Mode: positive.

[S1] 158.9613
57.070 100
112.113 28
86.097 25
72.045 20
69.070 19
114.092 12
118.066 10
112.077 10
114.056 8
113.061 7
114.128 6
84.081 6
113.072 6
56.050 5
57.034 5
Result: Reads as inorganic or metal-containing ion. This scan alone may not settle the call. RT = 0.0 min

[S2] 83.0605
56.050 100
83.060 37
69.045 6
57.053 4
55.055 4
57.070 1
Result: C4H7N2+; most likely C4H6N2 as [M+H]+. No structure assigned. RT = 0.1 min.
Ranked candidates for C4H6N2 [M+H]+: 0.29 Fomepizole, Cc1cn[nH]c1 | 0.08 4-methylimidazole, Cc1cnc[nH]1 | 0.08 1-Methylimidazole, Cn1ccnc1 | 0.04 2-Methylimidazole, Cc1ncc[nH]1 | 0.51 something else
Fragment ions: m/z 56.050 C3H6N+ (loss of HCN) | m/z 69.045 C3H5N2+ (loss of CH2) | m/z 83.060 C4H7N2+ (precursor)

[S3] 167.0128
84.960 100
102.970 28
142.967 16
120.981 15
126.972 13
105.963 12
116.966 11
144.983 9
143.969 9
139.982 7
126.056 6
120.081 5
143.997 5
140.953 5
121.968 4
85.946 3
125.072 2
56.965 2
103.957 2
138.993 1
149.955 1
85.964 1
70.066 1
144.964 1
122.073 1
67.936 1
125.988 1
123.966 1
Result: Probably not a sample metabolite as such: calcium adduct ion, CaC5H7N2O2+. RT = 0.1 min

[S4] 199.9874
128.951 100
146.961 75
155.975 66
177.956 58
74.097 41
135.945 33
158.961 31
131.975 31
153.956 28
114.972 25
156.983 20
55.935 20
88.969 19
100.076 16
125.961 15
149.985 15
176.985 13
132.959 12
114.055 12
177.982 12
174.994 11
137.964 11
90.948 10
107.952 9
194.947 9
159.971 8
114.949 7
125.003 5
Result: Reads as inorganic or metal-containing ion. RT = 0.1 min

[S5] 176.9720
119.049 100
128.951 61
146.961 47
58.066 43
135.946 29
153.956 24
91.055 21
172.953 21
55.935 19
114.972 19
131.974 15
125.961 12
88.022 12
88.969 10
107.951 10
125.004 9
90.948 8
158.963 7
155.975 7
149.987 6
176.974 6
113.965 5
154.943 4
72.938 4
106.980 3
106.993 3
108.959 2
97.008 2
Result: Reads as inorganic or metal-containing ion. RT = 0.1 min

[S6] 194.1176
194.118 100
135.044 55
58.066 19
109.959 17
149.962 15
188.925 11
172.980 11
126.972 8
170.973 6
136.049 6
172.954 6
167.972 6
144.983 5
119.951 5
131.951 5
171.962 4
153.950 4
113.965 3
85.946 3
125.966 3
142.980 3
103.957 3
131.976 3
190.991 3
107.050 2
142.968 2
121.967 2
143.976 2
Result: Ion formula probably C11H16NO2+. RT = 0.1 min

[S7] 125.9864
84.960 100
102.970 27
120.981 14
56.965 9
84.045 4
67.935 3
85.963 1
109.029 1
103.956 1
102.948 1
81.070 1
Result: Probably not a sample metabolite as such: calcium adduct ion, CaC3H4NO2+. RT = 0.2 min

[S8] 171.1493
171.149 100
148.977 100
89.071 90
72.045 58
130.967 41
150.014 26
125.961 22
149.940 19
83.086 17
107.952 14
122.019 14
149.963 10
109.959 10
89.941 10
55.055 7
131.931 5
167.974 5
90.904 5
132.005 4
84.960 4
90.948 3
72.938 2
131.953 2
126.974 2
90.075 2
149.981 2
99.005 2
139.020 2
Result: Ion formula probably C9H19N2O+. RT = 0.2 min

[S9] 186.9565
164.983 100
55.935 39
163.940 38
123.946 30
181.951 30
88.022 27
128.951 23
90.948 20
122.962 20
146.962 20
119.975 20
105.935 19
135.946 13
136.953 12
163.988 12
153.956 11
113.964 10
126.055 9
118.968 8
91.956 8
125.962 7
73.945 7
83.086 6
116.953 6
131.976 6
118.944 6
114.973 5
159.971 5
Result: Reads as inorganic or metal-containing ion. RT = 0.3 min

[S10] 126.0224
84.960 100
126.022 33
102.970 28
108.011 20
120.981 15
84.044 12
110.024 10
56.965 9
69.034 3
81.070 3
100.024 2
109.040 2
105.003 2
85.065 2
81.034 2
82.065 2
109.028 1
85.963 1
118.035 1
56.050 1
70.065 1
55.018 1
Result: Composition C2H8NO3S+; not identified further. Much of the strong signal is not assigned to this ion. RT = 0.7 min

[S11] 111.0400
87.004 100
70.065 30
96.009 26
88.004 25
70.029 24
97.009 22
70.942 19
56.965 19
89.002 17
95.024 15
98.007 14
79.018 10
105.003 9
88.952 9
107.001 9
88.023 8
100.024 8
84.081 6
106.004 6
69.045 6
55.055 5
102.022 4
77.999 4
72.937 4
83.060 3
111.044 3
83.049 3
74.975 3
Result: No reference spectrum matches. No formula scored well. RT = 0.8 min

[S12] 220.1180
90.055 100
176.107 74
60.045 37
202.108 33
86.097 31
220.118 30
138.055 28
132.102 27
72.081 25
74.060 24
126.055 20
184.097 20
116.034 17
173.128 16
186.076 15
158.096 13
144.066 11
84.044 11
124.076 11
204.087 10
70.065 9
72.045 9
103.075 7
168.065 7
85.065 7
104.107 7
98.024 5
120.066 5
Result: Likely pantothenic acid, CC(C)(CO)C(O)C(=O)NCCC(=O)O (C9H17NO5, [M+H]+). RT = 0.8 min.
Ranked candidates for C9H17NO5 [M+H]+: 0.81 pantothenic acid, CC(C)(CO)C(O)C(=O)NCCC(=O)O | 0.04 CC(C)(CO)C(O)C(=O)OCCC(N)=O | 0.15 something else
Fragment ions: m/z 60.045 C2H6NO+ (loss of C7H12O4) | m/z 70.065 C4H8N+ (loss of C5H10O5) | m/z 72.045 C3H6NO+ (loss of C6H12O4) | m/z 72.081 C4H10N+ (loss of C5H8O5) | m/z 74.060 C3H8NO+ (loss of C6H10O4) | m/z 84.044 C4H6NO+ (loss of C5H12O4) | m/z 85.065 C5H9O+ (loss of C4H9NO4) | m/z 86.097 C5H12N+ (loss of C4H6O5) | m/z 90.055 C3H8NO2+ (loss of C6H10O3) | m/z 98.024 C4H4NO2+ (loss of C5H14O3) | m/z 103.075 C5H11O2+ (piece *C(O)C(C)(C)CO) | m/z 104.107 C5H14NO+ (loss of C4H4O4) | m/z 116.034 C4H6NO3+ (piece *C(=O)NCCC(=O)O) | m/z 120.066 C4H10NO3+ (loss of C5H8O2) | m/z 124.076 C7H10NO+ (loss of C2H8O4) | m/z 126.055 C6H8NO2+ (loss of C3H10O3) | m/z 132.102 C6H14NO2+ (loss of C3H4O3) | m/z 138.055 C7H8NO2+ (loss of C2H10O3) | m/z 144.066 C6H10NO3+ (loss of C3H8O2) | m/z 168.065 C8H10NO3+ (loss of CH8O2) | m/z 184.097 C9H14NO3+ (loss of 2 H2O) | m/z 186.076 C8H12NO4+ (loss of CH6O) | m/z 202.108 C9H16NO4+ (loss of H2O) | m/z 204.087 C8H14NO5+ (loss of CH4) | m/z 220.118 C9H18NO5+ (precursor)

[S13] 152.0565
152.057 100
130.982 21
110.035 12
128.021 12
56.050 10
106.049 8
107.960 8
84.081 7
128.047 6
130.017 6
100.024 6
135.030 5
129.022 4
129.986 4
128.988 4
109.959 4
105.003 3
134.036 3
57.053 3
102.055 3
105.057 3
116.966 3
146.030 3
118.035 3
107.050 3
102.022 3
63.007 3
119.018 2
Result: Composition C5H6N5O+; not identified further. RT = 0.8 min

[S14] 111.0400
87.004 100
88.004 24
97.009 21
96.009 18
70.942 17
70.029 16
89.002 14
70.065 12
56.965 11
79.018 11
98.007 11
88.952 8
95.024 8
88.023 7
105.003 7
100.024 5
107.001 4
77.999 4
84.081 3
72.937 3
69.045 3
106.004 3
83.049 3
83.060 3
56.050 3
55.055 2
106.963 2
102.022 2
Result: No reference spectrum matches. No formula scored well. RT = 0.9 min

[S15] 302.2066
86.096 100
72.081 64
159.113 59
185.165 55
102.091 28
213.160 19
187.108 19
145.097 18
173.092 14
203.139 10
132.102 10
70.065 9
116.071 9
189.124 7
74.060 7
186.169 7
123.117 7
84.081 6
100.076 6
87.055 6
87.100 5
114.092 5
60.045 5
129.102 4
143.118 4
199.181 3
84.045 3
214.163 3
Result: Tentatively Val-Ala-Ile, CCC(C)C(NC(=O)C(C)NC(=O)C(N)C(C)C)C(=O)O or a related isomer (C14H27N3O4, [M+H]+). Class: Polypeptides. RT = 1.0 min.
Fragment ions: m/z 60.045 C2H6NO+ | m/z 70.065 C4H8N+ | m/z 72.081 C4H10N+ | m/z 74.060 C3H8NO+ | m/z 84.081 C5H10N+ | m/z 86.096 C5H12N+ | m/z 87.055 C3H7N2O+ | m/z 100.076 C5H10NO+ | m/z 102.091 C5H12NO+ | m/z 114.092 C6H12NO+ (loss of C8H16N2O3) | m/z 116.071 C5H10NO2+ (loss of C9H18N2O2) | m/z 123.117 C9H15+ (loss of C5H13N3O4) | m/z 129.102 C6H13N2O+ (loss of C8H15NO3) | m/z 132.102 C6H14NO2+ (loss of C8H14N2O2) | m/z 145.097 C6H13N2O2+ (loss of C8H15NO2) | m/z 159.113 C7H15N2O2+ (loss of C7H13NO2) | m/z 173.092 C7H13N2O3+ (loss of C7H15NO) | m/z 185.165 C10H21N2O+ (loss of C4H7NO3) | m/z 187.108 C8H15N2O3+ (loss of C6H13NO) | m/z 189.124 C8H17N2O3+ (loss of C6H11NO) | m/z 203.139 C9H19N2O3+ (loss of C5H9NO) | m/z 213.160 C11H21N2O2+ (loss of C3H7NO2)

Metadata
Organism: Mus musculus
Mass spectrometer: Q Exactive
Health: healthy
Treatment: air (control)
Material: feces
Time: age 13.5 weeks
Medium: high-fat diet
Genotype: Ldlr knockout
Method: RPLC positive mode Q Exactive
Title: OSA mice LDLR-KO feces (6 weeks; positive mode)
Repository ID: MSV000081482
